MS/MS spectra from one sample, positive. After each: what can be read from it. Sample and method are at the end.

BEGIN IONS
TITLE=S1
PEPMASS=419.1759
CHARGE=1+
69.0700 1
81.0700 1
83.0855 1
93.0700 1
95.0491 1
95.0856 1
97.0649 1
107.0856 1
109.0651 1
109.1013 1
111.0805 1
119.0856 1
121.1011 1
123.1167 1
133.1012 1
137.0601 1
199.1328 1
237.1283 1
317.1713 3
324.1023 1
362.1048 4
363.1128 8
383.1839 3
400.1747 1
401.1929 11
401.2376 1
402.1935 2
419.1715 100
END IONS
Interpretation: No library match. No confident formula. Losses from the precursor: C4H8 to 363.1128. Low-mass fragments fit 137.0601 C8H9O2+, 133.1012 C10H13+, 123.1167 C9H15+, 119.0856 C9H11+, 111.0805 C7H11O+, 109.1013 C8H13+, 109.0651 C7H9O+, 107.0856 C8H11+, 97.0649 C6H9O+, 95.0856 C7H11+, 95.0491 C6H7O+, 93.0700 C7H9+, 83.0855 C6H11+, 81.0700 C6H9+, 69.0700 C5H9+. It comes off at 4.4 min.

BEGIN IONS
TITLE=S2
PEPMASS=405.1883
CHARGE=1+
137.0621 2
327.1569 3 C18H24NaO4+ (loss of C2H6O3)
345.1673 49 C18H26NaO5+ (loss of C2H4O2)
346.1706 6
359.2207 2
387.1766 6
387.2181 2
405.1864 100 C20H30NaO7+ (precursor)
END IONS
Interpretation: Ion formula probably C20H30NaO7+. A better scan would help confirm this. Confidence 0.88. It comes off at 4.4 min.

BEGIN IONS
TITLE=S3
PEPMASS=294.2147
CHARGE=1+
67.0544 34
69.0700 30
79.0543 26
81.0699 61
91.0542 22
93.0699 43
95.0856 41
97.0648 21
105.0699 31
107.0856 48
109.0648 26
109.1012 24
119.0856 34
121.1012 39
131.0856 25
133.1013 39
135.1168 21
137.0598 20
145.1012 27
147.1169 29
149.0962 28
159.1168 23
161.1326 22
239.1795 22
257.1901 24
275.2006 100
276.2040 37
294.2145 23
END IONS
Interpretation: The ion is C18H29O3+. What was isolated is the M+1 isotope of that ion. Confidence 0.97. It comes off at 4.4 min.

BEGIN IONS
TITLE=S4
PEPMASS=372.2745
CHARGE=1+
57.0702 15 C4H9+
62.0603 100 C2H8NO+
71.0857 26 C5H11+
72.0445 16 C3H6NO+
81.0700 17 C6H9+
86.0601 18 C4H8NO+
95.0856 15 C7H11+
101.0599 32 C5H9O2+
109.1013 18 C8H13+
111.0442 30 C6H7O2+
119.0856 13 C9H11+
121.1013 14
129.0547 50 C6H9O3+
137.0597 15 C8H9O2+
139.1118 22 C9H15O+
147.0653 66 C6H11O4+
164.0683 20
173.1177 16 C9H17O3+ (loss of C11H21NO2)
178.0839 15
198.1491 47 C11H20NO2+ (loss of C9H18O3)
216.1596 72 C11H22NO3+ (loss of C9H16O2)
258.1702 14 C13H24NO4+ (loss of C7H14O)
273.1856 14 C18H25O2+ (loss of C2H13NO3)
293.2116 14 C18H29O3+ (loss of C2H9NO2)
309.2071 24 C18H29O4+ (loss of C2H9NO)
331.1616 70
336.2535 54 C20H34NO3+ (loss of 2 H2O)
354.2638 14 C20H36NO4+ (loss of H2O)
END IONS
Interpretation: Likely formula C20H37NO5 ([M+H]+, ion C20H38NO5+). Confidence 0.71. It comes off at 4.4 min.

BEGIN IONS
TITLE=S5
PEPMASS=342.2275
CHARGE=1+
72.0809 31
81.0699 27 C6H9+
93.0699 37 C7H9+
95.0492 28 C6H7O+
95.0856 22 C7H11+
107.0855 24 C8H11+
109.1013 24 C8H13+
119.0856 22 C9H11+
131.0856 25 C10H11+
133.1013 31 C10H13+
135.0806 25 C9H11O+
145.1013 35 C11H13+ (loss of C7H19NO5)
157.1011 28 C12H13+ (loss of C6H19NO5)
169.1016 23 C13H13+ (loss of C5H19NO5)
173.0962 23 C12H13O+ (loss of C6H19NO4)
175.1117 22 C12H15O+ (loss of C6H17NO4)
179.0703 98 C10H11O3+ (loss of C8H21NO2)
187.1119 26 C13H15O+ (loss of C5H17NO4)
191.1068 29
197.1288 100
225.1622 26
253.1589 38 C18H21O+ (loss of H11NO4)
271.1694 82 C18H23O2+ (loss of H9NO3)
278.0504 85
289.1802 74 C18H25O3+ (loss of 2 H2O + NH3)
307.1931 25
314.1797 22
319.0769 42
END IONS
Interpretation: The ion is C18H32NO5+. Confidence 0.97. It comes off at 4.4 min.

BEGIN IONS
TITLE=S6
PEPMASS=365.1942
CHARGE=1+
81.0685 5
95.0477 4 C4H8NaO+
95.0840 5
107.0839 4
109.0996 7
119.0839 6
121.0995 6
123.0423 8 C5H8NaO2+
125.0945 4 C6H14NaO+
133.0995 4
141.0547 6 C7H9O3+
145.1012 4 C11H13+
147.1169 5 C11H15+
189.1639 7 C14H21+ (loss of C4H9NaO6)
221.1170 6 C13H17O3+ (loss of C5H13NaO3)
231.1380 6 C15H19O2+ (loss of C3H11NaO4)
249.1483 10 C15H21O3+ (loss of C3H9NaO3)
290.0577 5
303.0653 5
311.2007 5
319.0600 19
329.2108 14
347.0550 30
347.1826 22 C18H28NaO5+ (loss of H2O)
347.2223 13
348.0586 5
348.1836 4
365.1933 100 C18H30NaO6+ (precursor)
END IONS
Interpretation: The ion is C18H30NaO6+. A better scan would help confirm this. Confidence 0.94. It comes off at 4.4 min.
Structure candidates for C18H30O6 [M+Na]+, most likely first: 2,3-Dinor-6-keto-prostaglandin F1 a, CCCCCC(O)C=CC1C(O)CC(O)C1CC(=O)CCC(=O)O (38%); other (62%)

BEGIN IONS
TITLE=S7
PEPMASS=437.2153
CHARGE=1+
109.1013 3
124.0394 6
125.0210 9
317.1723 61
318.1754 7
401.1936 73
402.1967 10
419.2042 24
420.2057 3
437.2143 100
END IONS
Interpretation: Ion formula probably C22H30N4NaO4+. Another ion of the same compound would help confirm this. It comes off at 4.5 min.

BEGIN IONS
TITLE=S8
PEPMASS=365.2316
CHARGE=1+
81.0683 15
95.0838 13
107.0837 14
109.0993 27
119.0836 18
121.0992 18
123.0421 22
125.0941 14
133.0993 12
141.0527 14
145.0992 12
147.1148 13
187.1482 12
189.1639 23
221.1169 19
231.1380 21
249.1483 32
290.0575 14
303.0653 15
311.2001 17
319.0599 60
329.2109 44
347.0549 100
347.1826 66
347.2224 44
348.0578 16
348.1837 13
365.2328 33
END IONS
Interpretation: The ion is C21H33O5+. A better scan would help confirm this. It comes off at 4.4 min.

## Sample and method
Sample origin: Alternaria
Instrument: Q Exactive
Time: 3 weeks
Extract: ethyl acetate
Method: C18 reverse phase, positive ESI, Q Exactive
Material: fungal culture extract
Dataset: Chemical and Genetic Fungal Diversity
MassIVE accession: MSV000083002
